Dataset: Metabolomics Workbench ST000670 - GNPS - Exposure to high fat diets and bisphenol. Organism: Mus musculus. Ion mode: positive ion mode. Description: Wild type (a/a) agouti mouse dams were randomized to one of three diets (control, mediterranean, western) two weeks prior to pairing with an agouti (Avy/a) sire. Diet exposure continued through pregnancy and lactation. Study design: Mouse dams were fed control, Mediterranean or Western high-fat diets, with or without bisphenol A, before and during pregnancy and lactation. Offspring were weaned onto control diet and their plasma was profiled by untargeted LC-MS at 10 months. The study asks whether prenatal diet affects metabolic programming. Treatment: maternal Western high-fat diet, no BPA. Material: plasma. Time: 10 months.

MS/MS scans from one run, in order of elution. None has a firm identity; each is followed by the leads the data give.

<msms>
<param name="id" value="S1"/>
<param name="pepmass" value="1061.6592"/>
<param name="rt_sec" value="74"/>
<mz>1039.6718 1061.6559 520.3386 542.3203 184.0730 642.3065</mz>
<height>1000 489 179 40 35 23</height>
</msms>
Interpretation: Best ion formula, uncertain: C52H100N2NaO14P2+. This ion alone may not settle the call. Some main peaks are unassigned, so the spectrum may be mixed.

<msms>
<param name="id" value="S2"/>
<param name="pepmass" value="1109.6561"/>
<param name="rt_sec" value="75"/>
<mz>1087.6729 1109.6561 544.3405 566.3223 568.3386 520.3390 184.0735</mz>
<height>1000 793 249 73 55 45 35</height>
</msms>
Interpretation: Composition C56H100N2NaO14P2+; not identified further. This ion alone may not settle the call. Some main peaks are unassigned, so the spectrum may be mixed.

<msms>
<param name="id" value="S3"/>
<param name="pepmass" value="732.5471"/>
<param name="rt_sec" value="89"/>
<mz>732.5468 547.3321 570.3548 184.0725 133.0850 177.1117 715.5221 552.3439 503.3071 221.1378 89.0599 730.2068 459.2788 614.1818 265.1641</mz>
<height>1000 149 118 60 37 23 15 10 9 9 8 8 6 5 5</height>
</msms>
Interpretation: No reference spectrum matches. No confident formula. Neutral losses: NH3 to 715.5221. Small ions: 89.0599 C4H9O2+.

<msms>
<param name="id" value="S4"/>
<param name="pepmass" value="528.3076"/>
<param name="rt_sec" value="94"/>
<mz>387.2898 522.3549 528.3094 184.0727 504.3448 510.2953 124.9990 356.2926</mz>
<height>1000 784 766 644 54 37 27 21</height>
<label>"C25H39O3+" "" "precursor" "C5H15NO4P+" "" "" "" ""</label>
</msms>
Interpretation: Best ion formula, uncertain: C27H47NO7P+. Likely class: Glycerophospholipids. Estimated probability 0.76.

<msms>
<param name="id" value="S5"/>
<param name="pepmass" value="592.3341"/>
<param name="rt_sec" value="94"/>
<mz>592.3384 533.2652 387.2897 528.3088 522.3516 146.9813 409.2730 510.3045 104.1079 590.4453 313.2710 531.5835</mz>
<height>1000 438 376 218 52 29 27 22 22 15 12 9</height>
<label>"precursor" "C27H43NaO7P+ (C3H9N lost)" "" "" "" "C2H5NaO4P+" "" "" "C5H14NO+" "" "" ""</label>
</msms>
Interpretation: Best ion formula, uncertain: C30H52NNaO7P+. A better scan would help confirm this. Estimated probability 0.67.

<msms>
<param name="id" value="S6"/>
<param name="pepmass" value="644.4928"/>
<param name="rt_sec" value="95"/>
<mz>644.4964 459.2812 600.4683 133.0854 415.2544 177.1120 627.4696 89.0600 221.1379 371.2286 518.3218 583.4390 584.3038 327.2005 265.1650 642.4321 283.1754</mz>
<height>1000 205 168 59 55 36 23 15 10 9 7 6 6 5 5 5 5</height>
<label>"precursor" "C20H43O11+" "" "C6H13O3+" "C18H39O10+" "C8H17O4+" "C32H67O11+ (NH3 lost)" "C4H9O2+" "C10H21O5+" "C16H35O9+" "" "" "" "" "" "" ""</label>
</msms>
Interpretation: Likely formula C32H66O11 ([M+NH4]+, ion C32H70NO11+). Estimated probability 0.80.
Structure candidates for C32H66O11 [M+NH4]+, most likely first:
- 0.49 CCCCCCCCCCCCOCCOCCOCCOCCOCCOCCOCCOCCOCCOCCO
- 0.51 something else

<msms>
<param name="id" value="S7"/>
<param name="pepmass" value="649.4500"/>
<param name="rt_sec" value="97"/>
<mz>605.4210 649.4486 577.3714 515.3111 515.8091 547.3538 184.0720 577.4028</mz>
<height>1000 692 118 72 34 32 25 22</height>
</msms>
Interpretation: Likely formula C32H66O11 ([M+Na]+, ion C32H66NaO11+). Likely class: Organooxygen compounds. This ion alone may not settle the call. Estimated probability 0.90.

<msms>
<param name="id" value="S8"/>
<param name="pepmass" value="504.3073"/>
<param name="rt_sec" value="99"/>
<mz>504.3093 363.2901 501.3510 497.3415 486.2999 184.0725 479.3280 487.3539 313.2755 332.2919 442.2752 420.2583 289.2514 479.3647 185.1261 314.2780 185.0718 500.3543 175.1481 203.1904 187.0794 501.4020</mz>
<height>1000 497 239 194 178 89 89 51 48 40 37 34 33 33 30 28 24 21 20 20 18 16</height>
<label>"precursor" "C23H39O3+" "" "" "C25H45NO6P+ (H2O lost)" "C5H15NO4P+" "" "" "C19H37O3+" "" "C23H41NO5P+ (C2H6O2 lost)" "" "C20H33O+" "" "" "" "" "" "" "" "" ""</label>
</msms>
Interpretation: Best ion formula, uncertain: C25H47NO7P+. Likely class: Glycerophospholipids. Estimated probability 0.68.
